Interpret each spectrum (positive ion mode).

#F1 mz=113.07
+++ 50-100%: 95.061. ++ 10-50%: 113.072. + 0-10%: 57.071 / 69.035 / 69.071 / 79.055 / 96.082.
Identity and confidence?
Small ions: 95.061 C5H7N2+. Retention time: 40.9 min.

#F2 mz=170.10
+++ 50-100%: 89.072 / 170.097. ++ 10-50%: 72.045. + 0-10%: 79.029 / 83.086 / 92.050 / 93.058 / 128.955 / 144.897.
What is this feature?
Small ions: 83.086 C6H11+. Retention time: 40.9 min.

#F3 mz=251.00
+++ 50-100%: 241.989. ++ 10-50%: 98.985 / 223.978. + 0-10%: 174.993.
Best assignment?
Reads as inorganic or metal-containing ion. Estimated probability 0.80. Retention time: 41.0 min.

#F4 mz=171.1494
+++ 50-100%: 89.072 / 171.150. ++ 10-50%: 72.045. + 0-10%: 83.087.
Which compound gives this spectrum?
Small ions: 89.072 C3H9N2O+, 83.087 C6H11+. Retention time: 41.0 min.

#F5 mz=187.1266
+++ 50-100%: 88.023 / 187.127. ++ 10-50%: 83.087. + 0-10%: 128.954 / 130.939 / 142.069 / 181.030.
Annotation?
Small ions: 83.087 C6H11+. Retention time: 41.0 min.

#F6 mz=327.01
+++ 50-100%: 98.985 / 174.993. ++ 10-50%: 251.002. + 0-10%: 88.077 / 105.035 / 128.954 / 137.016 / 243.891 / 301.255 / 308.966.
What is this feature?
Unknown. Retention time: 41.1 min.

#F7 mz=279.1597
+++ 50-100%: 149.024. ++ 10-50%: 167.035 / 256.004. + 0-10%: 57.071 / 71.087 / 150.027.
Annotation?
Unassigned. Retention time: 41.1 min.

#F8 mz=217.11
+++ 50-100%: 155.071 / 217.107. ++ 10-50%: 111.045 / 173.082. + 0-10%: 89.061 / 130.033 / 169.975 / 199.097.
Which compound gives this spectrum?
Small ions: 173.082 C8H13O4+, 111.045 C6H7O2+. Retention time: 41.2 min.

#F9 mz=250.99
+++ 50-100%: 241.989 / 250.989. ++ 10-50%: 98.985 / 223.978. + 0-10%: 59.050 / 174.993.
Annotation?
Reads as inorganic or metal-containing ion. Estimated probability 0.80. Retention time: 41.2 min.

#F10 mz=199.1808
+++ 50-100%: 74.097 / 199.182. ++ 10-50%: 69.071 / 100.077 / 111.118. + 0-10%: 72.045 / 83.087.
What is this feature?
Small ions: 111.118 C8H15+, 100.077 C5H10NO+. Retention time: 41.4 min.

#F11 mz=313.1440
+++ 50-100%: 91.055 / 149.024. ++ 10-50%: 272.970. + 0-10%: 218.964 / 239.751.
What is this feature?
Small ions: 91.055 C7H7+. Retention time: 41.4 min.

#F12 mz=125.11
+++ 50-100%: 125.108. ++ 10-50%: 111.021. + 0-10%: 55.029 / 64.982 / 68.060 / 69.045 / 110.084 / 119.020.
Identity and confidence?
Small ions: 69.045 C3H5N2+. Retention time: 41.4 min.

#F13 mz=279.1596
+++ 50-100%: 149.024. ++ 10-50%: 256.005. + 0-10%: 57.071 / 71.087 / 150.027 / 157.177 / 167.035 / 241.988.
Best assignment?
Not annotated. Retention time: 41.5 min.

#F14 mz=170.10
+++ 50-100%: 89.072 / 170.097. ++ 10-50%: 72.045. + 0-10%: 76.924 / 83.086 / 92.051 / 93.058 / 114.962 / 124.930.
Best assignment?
Small ions: 83.086 C6H11+. Retention time: 41.5 min.

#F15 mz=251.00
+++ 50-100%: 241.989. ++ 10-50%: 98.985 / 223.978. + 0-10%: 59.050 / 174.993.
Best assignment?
Reads as inorganic or metal-containing ion. Estimated probability 0.80. Retention time: 41.5 min.

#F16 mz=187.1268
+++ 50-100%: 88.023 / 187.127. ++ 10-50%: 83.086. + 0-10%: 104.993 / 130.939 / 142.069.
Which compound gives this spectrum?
Small ions: 83.086 C6H11+. Retention time: 41.6 min.

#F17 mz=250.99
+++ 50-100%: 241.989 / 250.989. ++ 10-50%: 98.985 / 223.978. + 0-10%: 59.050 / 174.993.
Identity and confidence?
Reads as inorganic or metal-containing ion. Estimated probability 0.80. Retention time: 41.7 min.

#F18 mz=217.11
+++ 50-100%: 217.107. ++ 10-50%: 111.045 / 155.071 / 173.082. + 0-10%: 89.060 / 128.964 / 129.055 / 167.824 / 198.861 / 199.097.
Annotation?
Small ions: 173.082 C8H13O4+, 111.045 C6H7O2+. Retention time: 41.7 min.

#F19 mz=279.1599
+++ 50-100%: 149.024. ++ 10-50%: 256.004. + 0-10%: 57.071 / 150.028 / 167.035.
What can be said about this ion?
Unassigned. Retention time: 41.8 min.

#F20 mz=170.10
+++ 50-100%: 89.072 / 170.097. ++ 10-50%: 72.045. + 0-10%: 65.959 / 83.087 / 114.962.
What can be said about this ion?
Small ions: 83.087 C6H11+. Retention time: 41.9 min.

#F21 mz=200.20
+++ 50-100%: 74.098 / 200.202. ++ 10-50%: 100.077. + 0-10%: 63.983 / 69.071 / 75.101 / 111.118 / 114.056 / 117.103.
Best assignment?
Small ions: 111.118 C8H15+, 100.077 C5H10NO+. Retention time: 41.9 min.

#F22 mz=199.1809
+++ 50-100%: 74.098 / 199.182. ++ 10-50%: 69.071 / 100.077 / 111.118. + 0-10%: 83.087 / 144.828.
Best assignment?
Small ions: 111.118 C8H15+, 100.077 C5H10NO+. Retention time: 42.0 min.

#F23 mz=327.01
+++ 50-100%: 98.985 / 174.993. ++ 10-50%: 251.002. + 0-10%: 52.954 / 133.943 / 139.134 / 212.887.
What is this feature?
Not annotated. Retention time: 42.0 min.

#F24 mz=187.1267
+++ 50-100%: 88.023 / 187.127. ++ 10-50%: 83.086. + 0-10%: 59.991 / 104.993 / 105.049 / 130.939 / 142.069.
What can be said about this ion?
Small ions: 83.086 C6H11+. Retention time: 42.1 min.

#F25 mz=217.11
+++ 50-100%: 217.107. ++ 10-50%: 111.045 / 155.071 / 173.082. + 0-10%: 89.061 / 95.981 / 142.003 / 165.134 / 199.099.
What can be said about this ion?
Unknown. Retention time: 42.1 min.

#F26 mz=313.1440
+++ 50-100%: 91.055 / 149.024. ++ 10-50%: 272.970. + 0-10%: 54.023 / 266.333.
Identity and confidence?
Small ions: 91.055 C7H7+. Retention time: 42.2 min.

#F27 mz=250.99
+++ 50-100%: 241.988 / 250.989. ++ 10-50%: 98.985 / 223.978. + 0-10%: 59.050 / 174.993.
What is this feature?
Reads as inorganic or metal-containing ion. Estimated probability 0.80. Retention time: 42.3 min.

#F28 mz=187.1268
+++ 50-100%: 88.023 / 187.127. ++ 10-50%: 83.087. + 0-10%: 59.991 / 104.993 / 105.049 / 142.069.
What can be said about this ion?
No confident match or formula. Retention time: 42.5 min.

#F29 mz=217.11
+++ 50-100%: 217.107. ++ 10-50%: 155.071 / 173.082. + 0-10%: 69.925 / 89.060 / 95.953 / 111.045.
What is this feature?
Small ions: 111.045 C6H7O2+. Retention time: 42.5 min.

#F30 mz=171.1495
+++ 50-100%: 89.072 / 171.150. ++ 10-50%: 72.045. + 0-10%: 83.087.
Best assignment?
Small ions: 89.072 C3H9N2O+, 83.087 C6H11+. Retention time: 42.6 min.

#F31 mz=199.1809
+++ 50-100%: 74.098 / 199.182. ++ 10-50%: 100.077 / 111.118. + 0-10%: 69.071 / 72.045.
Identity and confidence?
Small ions: 111.118 C8H15+, 100.077 C5H10NO+. Retention time: 42.7 min.

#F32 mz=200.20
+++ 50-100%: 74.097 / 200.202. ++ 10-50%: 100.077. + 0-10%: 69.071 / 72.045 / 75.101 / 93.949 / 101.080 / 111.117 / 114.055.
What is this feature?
Small ions: 111.117 C8H15+, 100.077 C5H10NO+. Retention time: 42.8 min.

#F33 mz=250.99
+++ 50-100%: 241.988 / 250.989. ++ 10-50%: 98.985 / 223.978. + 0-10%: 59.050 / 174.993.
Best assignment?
Reads as inorganic or metal-containing ion. Estimated probability 0.80. Retention time: 42.8 min.

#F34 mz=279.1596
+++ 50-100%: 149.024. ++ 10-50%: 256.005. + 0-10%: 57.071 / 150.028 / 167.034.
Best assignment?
Not annotated. Retention time: 42.9 min.

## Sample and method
Species: Pseudomonas_sp
Acquired on: Q Exactive
Preparation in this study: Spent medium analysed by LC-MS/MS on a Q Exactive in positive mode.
Sample: method: Q Exactive, positive mode, LC-MS/MS; treatment: bacterial isolate incubation in plant exudates; material: spent medium; strain: URHB0015
Study: Avena isolates exudates uptake
Keywords: Avena, isolates, exudates, uptake
MassIVE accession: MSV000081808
